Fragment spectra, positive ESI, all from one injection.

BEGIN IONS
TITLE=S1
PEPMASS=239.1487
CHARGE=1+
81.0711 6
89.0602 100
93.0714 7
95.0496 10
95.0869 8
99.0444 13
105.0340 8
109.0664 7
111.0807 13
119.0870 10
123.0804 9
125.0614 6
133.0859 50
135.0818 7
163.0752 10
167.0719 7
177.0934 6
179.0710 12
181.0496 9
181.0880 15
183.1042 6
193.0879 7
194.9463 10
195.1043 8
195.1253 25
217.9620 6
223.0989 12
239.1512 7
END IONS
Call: [M+H]+ of C10H22O6; a weak lead is pentaethylene glycol, OCCOCCOCCOCCOCCO or something close to it. RT = 90 s.
Structure candidates for C10H22O6 [M+H]+, most likely first: pentaethylene glycol, OCCOCCOCCOCCOCCO, p=0.43 | something else, p=0.57
Assigned peaks: 89.0602: C4H9O2+ | 95.0496: C6H7O+ | 99.0444: C5H7O2+ | 105.0340: C7H5O+ | 111.0807: C7H11O+ | 123.0804: C8H11O+ | 239.1512: C10H23O6+ (precursor)

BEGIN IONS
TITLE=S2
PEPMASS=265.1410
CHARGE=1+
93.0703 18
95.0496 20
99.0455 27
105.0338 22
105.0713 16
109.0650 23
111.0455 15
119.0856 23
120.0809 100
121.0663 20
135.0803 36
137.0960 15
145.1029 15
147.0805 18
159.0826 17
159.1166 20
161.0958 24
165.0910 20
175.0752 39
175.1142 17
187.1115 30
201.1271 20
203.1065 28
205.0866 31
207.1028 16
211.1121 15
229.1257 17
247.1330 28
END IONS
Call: Small ions: 120.0809 C8H10N+, 109.0650 C7H9O+, 95.0496 C6H7O+, 93.0703 C7H9+. Possible markers: 120.0809 (phenylalanine immonium). No confident formula. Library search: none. RT = 91 s

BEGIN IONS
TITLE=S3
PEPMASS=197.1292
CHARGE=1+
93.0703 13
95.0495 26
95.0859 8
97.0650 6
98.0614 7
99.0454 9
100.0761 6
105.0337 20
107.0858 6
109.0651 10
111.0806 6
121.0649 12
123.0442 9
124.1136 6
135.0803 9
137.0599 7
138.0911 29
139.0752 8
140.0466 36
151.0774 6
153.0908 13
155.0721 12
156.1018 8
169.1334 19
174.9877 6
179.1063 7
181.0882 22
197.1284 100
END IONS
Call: Ion formula probably C10H17N2O2+. RT = 93 s.
Assigned peaks: 93.0703: C7H9+ | 95.0495: C6H7O+ | 95.0859: C7H11+ | 97.0650: C6H9O+ | 100.0761: C5H10NO+ loss of C5H7NO | 105.0337: C7H5O+ loss of C3H12N2O | 107.0858: C8H11+ loss of C2H6N2O2 | 109.0651: C7H9O+ loss of C3H8N2O | 111.0806: C7H11O+ loss of C3H6N2O | 121.0649: C8H9O+ loss of C2H8N2O | 123.0442: C7H7O2+ loss of C3H10N2 | 135.0803: C9H11O+ loss of CH6N2O | 137.0599: C8H9O2+ loss of C2H8N2 | 138.0911: C8H12NO+ loss of C2H5NO | 139.0752: C8H11O2+ loss of C2H6N2 | 153.0908: C9H13O2+ loss of CH4N2 | 156.1018: C8H14NO2+ loss of C2H3N | 169.1334: C9H17N2O+ loss of CO | 197.1284: C10H17N2O2+ (precursor)

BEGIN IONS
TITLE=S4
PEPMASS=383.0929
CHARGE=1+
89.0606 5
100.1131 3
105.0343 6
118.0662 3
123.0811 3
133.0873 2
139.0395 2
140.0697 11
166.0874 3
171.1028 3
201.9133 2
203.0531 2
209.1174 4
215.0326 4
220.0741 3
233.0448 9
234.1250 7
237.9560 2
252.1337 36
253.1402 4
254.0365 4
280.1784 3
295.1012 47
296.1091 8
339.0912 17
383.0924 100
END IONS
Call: Small ions: 139.0395 C7H7O3+, 123.0811 C8H11O+, 89.0606 C4H9O2+. No confident formula. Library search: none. RT = 93 s

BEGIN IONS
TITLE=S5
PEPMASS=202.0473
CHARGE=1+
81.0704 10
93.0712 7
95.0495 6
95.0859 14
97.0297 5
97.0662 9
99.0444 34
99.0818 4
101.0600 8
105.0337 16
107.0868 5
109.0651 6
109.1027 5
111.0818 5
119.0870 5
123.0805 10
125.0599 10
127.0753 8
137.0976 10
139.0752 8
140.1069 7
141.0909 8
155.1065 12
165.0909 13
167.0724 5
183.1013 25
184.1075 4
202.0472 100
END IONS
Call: Ion formula C9H9NNaO3+; adduct and structure open. Another ion of the same compound would help confirm this. RT = 94 s

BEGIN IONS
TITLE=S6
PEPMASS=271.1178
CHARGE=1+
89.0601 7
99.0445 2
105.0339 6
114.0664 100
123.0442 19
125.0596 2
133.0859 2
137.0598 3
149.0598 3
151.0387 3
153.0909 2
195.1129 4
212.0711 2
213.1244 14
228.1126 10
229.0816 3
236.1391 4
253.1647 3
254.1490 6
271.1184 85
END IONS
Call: Small ions: 123.0442 C7H7O2+, 89.0601 C4H9O2+. Ranked ion formulas (unconfirmed): C14H15N4O2+ (71% of fragment height). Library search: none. RT = 95 s

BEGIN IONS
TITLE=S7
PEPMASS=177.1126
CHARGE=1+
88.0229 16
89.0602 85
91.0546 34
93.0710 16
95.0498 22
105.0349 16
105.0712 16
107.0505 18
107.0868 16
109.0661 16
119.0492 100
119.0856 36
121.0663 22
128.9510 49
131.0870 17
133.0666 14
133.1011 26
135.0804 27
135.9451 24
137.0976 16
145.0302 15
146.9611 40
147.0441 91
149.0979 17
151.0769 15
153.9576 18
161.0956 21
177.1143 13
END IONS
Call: Ion formula probably C8H17O4+. Much of the strong signal is not assigned to this ion. RT = 96 s

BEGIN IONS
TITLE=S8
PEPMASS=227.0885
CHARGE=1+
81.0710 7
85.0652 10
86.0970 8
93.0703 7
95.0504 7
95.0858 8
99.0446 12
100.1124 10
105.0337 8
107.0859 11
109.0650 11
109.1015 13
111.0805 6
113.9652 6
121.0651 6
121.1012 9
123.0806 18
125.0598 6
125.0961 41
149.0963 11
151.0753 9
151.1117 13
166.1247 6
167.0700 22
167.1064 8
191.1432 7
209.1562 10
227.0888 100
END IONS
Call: Small ions: 111.0805 C7H11O+, 99.0446 C5H7O2+, 95.0858 C7H11+, 85.0652 C5H9O+. No confident formula. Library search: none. RT = 96 s

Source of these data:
Source given for the study: environmental samples
MS platform: Q Exactive
Study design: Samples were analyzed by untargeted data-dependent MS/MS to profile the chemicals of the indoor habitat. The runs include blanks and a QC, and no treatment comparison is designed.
Material: surface swab
Setting: roommates apartment
Extract: 50% ethanol swab
Project: MS Human Habitat Group 4
Tags: Room, floor, furniture, environment
